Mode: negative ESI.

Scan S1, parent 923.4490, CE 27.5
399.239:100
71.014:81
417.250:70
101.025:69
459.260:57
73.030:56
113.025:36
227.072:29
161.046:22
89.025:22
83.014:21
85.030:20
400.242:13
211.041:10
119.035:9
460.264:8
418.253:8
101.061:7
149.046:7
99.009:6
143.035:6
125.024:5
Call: Fragments with one fitting formula: 161.046 C6H9O5-, 113.025 C5H5O3-, 101.025 C4H5O3-, 89.025 C3H5O3-, 85.030 C4H5O2-, 83.014 C4H3O2-, 73.030 C3H5O2-, 71.014 C3H3O2-. Possible markers: 161.046 (hexose fragment), 113.025 (hexuronic acid or hexose fragment), 89.025 (lactate).

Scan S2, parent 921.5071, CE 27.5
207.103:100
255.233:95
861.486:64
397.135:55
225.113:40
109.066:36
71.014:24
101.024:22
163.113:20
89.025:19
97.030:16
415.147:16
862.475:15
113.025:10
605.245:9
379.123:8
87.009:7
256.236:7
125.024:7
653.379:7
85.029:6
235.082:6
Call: Assigned ions: 861.486 C43H73O17-, 255.233 C16H31O2-, 225.113 C12H17O4-, 207.103 C12H15O3-, 109.066 C7H9O-, 71.014 C3H3O2-. Best ion formula, uncertain: C45H77O19-.

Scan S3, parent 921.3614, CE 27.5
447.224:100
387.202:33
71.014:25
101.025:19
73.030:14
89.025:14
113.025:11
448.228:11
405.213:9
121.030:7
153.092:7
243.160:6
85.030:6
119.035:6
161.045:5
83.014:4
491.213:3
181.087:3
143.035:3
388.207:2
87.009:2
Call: Fragments with one fitting formula: 121.030 C7H5O2-, 113.025 C5H5O3-, 101.025 C4H5O3-, 89.025 C3H5O3-, 85.030 C4H5O2-, 73.030 C3H5O2-, 71.014 C3H3O2-.

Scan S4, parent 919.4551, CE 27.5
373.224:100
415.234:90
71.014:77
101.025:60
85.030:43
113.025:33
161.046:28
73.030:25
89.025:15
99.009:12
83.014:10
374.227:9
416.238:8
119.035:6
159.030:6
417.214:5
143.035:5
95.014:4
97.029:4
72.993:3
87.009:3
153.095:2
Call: Fragment formulas: 415.234 C21H35O8-, 373.224 C19H33O7-, 113.025 C5H5O3-, 101.025 C4H5O3-, 85.030 C4H5O2-, 71.014 C3H3O2-. Best ion formula, uncertain: C44H71O20-.

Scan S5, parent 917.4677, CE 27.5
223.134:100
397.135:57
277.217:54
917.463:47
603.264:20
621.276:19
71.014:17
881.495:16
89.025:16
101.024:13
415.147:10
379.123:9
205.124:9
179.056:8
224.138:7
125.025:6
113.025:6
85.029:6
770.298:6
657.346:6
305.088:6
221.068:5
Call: Mass differences fit HCl to 881.495. Fragments with one fitting formula: 125.025 C6H5O3-, 113.025 C5H5O3-, 101.024 C4H5O3-, 89.025 C3H5O3-, 85.029 C4H5O2-, 71.014 C3H3O2-. Possible markers: 89.025 (lactate).

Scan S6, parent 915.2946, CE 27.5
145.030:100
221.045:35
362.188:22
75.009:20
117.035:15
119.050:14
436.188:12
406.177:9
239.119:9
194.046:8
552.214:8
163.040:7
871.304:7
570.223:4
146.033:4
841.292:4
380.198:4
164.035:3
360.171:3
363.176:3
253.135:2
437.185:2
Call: Fragments with one fitting formula: 119.050 C8H7O-, 117.035 C8H5O-, 75.009 C2H3O3-.

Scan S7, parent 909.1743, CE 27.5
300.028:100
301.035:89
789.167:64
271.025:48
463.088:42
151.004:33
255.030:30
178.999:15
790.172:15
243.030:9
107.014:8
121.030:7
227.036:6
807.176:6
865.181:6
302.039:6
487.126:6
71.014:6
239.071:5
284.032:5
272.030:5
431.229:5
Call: Fragments: 789.167 C39H33O18-, 243.030 C13H7O5-, 227.036 C13H7O4-, 121.030 C7H5O2-. Likely formula C42H38O23 ([M-H]-, ion C42H37O23-). Class: Flavonoids.
Candidates for C42H38O23 [M-H]-, with the chance of each: 0.38 O=c1c(OC2OC(CO)C(O)C(O)C2O)c(-c2ccc(O)c(Oc3cc(-c4oc5cc(O)cc(O)c5c(=O)c4OC4OC(CO)C(O)C(O)C4O)ccc3O)c2)oc2cc(O)cc(O)c12; 0.62 other

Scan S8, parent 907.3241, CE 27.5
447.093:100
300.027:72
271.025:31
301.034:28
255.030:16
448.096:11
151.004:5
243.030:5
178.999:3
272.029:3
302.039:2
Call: Best ion formula, uncertain: C43H55O21-.

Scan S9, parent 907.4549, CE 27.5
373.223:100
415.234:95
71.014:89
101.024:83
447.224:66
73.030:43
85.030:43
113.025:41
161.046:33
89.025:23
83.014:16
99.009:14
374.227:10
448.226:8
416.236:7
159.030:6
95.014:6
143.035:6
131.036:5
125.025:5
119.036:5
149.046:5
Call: Fragments with one fitting formula: 113.025 C5H5O3-, 101.024 C4H5O3-, 99.009 C4H3O3-, 89.025 C3H5O3-, 85.030 C4H5O2-, 83.014 C4H3O2-, 73.030 C3H5O2-, 71.014 C3H3O2-. Possible markers: 113.025 (hexuronic acid or hexose fragment), 89.025 (lactate).

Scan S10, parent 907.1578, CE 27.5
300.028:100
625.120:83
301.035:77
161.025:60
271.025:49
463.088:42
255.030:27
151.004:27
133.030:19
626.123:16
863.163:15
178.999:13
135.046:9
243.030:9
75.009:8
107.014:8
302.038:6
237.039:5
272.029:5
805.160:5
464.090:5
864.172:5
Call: Likely formula C42H36O23 ([M-H]-, ion C42H35O23-).

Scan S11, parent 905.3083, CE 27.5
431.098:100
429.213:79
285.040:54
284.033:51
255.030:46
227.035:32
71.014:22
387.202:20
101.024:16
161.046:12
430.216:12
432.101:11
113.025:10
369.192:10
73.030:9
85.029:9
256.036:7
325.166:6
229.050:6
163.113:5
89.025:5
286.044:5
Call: Fragments with one fitting formula: 161.046 C6H9O5-, 113.025 C5H5O3-, 101.024 C4H5O3-, 89.025 C3H5O3-, 85.029 C4H5O2-, 73.030 C3H5O2-, 71.014 C3H3O2-.

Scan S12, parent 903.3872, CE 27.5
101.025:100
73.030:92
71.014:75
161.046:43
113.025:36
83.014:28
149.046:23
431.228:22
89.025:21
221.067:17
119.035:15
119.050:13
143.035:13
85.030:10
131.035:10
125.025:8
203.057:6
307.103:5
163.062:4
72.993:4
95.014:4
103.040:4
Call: Fragment formulas: 101.025 C4H5O3-, 73.030 C3H5O2-. Best ion formula, uncertain: C42H63O21-.

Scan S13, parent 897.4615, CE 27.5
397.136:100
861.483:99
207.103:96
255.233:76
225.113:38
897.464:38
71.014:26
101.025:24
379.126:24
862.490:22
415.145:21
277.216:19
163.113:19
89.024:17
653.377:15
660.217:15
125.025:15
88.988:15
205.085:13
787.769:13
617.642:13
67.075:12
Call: Fragments with one fitting formula: 163.113 C11H15O-, 125.025 C6H5O3-, 101.025 C4H5O3-, 89.024 C3H5O3-, 71.014 C3H3O2-. Possible markers: 89.024 (lactate).

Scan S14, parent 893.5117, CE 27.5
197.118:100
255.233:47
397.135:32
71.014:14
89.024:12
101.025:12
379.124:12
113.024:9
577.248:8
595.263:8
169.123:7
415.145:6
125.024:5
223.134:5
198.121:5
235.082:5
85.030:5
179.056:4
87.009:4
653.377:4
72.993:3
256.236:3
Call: Fragments with one fitting formula: 169.123 C10H17O2-, 125.024 C6H5O3-, 113.024 C5H5O3-, 101.025 C4H5O3-, 89.024 C3H5O3-, 71.014 C3H3O2-.

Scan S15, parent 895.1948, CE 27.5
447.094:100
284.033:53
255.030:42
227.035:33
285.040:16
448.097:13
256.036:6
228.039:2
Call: Assigned ions: 447.094 C21H19O11-, 227.035 C13H7O4-. Best ion formula, uncertain: C42H39O22-. Class: Flavonoids.

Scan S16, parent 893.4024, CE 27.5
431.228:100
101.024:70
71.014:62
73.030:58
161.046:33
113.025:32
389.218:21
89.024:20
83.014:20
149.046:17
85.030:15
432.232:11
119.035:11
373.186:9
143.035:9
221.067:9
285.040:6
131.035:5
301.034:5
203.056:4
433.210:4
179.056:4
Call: Fragments with one fitting formula: 119.035 C4H7O4-, 113.025 C5H5O3-, 101.024 C4H5O3-, 89.024 C3H5O3-, 85.030 C4H5O2-, 83.014 C4H3O2-, 73.030 C3H5O2-, 71.014 C3H3O2-. Possible markers: 113.025 (hexuronic acid or hexose fragment), 89.024 (lactate).

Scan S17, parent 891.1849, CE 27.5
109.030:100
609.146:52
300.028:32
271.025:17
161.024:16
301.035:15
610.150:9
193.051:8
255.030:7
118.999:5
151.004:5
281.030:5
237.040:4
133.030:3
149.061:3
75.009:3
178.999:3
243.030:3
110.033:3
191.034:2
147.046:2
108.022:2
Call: Peaks explained: 281.030 C12H9O8-, 193.051 C10H9O4-, 161.024 C9H5O3-, 118.999 C3H3O5-, 109.030 C6H5O2-. Likely formula C38H38O22 ([M+HCOO]-, ion C39H39O24-).

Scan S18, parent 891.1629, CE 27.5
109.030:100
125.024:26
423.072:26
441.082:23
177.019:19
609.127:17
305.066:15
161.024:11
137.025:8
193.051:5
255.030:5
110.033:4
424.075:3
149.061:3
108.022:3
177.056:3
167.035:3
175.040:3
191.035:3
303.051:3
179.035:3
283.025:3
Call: Main product ions: 125.024 C6H5O3-, 109.030 C6H5O2-. Best ion formula, uncertain: C42H35O22-.

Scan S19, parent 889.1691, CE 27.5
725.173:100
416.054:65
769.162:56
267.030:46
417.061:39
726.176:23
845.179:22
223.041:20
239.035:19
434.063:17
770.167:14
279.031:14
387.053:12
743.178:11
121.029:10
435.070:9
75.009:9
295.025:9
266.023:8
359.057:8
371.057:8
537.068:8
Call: Fragment formulas: 769.162 C36H33O19-, 725.173 C35H33O17-. Best ion formula, uncertain: C39H37O24-.

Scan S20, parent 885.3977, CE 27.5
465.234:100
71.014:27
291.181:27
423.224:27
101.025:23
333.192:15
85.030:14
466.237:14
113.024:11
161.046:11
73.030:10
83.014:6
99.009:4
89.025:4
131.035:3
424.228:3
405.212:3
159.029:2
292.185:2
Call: Fragment formulas: 333.192 C16H29O7-, 291.181 C14H27O6-, 101.025 C4H5O3-, 71.014 C3H3O2-. Best ion formula, uncertain: C39H65O22-.

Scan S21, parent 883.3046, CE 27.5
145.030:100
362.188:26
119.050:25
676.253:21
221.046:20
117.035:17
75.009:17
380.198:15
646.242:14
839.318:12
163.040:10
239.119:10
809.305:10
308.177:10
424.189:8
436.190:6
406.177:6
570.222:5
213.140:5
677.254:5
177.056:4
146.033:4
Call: Mass differences fit CO2 to 839.318, C2H2O3 to 809.305. Fragments with one fitting formula: 119.050 C8H7O-, 75.009 C2H3O3-.

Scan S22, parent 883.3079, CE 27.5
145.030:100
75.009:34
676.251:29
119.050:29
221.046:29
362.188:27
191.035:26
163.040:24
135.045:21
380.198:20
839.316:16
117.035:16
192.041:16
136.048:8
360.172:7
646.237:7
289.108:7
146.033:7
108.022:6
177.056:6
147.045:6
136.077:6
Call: Fragments with one fitting formula: 136.077 C8H10NO-, 119.050 C8H7O-, 75.009 C2H3O3-.

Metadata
Organism listed for the study: Nephrolepis auriculata
MS platform: Q Exactive
Title: Reference metabolome of Nephrolepis auriculata, several tissues, redundant spectra removed
